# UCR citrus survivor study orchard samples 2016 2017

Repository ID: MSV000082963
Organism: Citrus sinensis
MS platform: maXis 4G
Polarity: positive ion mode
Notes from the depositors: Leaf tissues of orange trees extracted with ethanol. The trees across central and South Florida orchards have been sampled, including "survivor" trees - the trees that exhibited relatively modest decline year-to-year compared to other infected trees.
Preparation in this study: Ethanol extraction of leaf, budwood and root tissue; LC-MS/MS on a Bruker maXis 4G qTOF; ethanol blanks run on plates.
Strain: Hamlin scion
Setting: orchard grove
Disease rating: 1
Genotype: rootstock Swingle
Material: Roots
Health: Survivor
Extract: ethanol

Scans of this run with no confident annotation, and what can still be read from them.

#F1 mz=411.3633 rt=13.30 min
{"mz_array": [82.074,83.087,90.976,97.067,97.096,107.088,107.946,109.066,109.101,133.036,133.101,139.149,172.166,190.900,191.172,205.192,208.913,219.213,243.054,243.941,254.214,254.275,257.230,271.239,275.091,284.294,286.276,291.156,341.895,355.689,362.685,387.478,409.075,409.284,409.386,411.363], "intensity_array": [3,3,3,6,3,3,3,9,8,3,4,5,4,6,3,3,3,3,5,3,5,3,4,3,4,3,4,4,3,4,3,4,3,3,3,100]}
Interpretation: Best ion formula, uncertain: C29H47O+. Another ion of the same compound would help confirm this.

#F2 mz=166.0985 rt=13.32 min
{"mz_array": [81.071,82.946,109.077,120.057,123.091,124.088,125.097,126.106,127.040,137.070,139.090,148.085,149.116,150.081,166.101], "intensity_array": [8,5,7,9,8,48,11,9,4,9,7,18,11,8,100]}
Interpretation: Losses from the precursor: C2H2O to 124.088, C2H6O to 120.057. Small ions: 125.097 C8H13O+. Ranked ion formulas (unconfirmed): C8H12N3O+ 0.30.

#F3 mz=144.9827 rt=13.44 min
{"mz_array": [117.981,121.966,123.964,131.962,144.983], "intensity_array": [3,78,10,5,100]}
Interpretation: Reads as inorganic or metal-containing ion. Estimated probability 0.80.

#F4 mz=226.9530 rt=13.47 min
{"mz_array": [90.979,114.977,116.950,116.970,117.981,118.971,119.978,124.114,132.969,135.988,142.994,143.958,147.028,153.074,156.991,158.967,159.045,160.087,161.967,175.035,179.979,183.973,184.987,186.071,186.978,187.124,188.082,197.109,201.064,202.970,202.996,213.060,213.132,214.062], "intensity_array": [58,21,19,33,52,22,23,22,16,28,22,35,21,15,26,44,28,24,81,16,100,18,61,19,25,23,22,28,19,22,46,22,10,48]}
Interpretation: Reads as inorganic or metal-containing ion. A better scan would help confirm this. Estimated probability 0.77.

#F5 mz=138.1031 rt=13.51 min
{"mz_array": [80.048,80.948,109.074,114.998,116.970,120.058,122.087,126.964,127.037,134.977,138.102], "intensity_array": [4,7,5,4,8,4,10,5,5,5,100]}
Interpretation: Best ion formula, uncertain: C7H12N3+. A better scan would help confirm this.

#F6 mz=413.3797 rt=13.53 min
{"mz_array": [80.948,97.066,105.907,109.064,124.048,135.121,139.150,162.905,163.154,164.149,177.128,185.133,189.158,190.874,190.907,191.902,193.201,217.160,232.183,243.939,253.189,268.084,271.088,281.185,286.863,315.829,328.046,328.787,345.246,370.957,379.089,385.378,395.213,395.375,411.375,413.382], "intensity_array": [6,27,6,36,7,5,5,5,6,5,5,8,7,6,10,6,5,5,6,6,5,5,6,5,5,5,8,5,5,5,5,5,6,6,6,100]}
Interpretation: Small ions: 163.154 C6H19N4O+.

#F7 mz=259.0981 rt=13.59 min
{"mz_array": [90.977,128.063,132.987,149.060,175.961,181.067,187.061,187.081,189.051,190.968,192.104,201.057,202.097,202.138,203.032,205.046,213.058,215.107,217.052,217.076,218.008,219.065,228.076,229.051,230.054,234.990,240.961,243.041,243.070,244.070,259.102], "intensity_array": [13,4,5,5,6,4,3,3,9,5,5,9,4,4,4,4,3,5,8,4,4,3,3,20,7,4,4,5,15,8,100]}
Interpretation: Losses from the precursor: C3H6 to 217.052, CO2 to 215.107.

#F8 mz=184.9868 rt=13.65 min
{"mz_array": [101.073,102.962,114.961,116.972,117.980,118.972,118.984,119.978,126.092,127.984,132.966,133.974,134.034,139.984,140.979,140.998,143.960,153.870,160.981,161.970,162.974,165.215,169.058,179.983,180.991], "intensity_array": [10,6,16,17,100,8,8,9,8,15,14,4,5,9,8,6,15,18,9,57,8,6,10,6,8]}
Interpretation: Reads as inorganic or metal-containing ion. Estimated probability 0.80.

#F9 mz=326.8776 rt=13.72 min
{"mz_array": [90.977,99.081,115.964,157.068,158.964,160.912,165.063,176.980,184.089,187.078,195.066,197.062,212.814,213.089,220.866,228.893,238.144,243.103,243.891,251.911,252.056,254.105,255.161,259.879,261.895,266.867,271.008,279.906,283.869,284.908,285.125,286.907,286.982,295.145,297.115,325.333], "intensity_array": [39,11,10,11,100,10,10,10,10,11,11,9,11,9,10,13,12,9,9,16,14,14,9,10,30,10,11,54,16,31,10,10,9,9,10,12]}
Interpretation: Reads as inorganic or metal-containing ion. A better scan would help confirm this. Estimated probability 0.64.

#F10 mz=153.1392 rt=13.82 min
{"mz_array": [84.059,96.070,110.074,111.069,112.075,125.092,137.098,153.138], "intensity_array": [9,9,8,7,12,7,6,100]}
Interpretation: Best ion formula, uncertain: C9H17N2+. A better scan would help confirm this.

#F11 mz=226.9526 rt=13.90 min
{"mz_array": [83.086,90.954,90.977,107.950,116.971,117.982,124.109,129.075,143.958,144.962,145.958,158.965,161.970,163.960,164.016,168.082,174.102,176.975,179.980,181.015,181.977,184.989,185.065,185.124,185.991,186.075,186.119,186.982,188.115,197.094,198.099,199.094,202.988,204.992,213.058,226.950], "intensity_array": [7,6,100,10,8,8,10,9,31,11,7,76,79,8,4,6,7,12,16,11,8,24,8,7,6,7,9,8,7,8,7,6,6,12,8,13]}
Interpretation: Reads as inorganic or metal-containing ion. Estimated probability 0.80.

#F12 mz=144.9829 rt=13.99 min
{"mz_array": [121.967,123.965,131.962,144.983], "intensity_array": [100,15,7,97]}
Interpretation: Reads as inorganic or metal-containing ion. Estimated probability 0.80.

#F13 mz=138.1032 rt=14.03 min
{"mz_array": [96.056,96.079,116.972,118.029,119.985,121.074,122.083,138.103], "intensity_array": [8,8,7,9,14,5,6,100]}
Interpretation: Likely formula C7H11N3 ([M+H]+, ion C7H12N3+).

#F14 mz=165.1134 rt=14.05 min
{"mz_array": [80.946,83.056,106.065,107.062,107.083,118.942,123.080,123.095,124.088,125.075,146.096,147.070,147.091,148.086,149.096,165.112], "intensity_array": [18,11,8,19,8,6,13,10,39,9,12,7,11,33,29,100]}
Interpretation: Best ion formula, uncertain: C8H13N4+.

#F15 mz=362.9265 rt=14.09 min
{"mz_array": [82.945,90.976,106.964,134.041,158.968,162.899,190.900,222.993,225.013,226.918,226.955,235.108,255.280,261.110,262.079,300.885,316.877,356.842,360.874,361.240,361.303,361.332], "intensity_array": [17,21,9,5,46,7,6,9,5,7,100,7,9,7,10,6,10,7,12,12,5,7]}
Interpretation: Reads as inorganic or metal-containing ion. A better scan would help confirm this. Estimated probability 0.78.
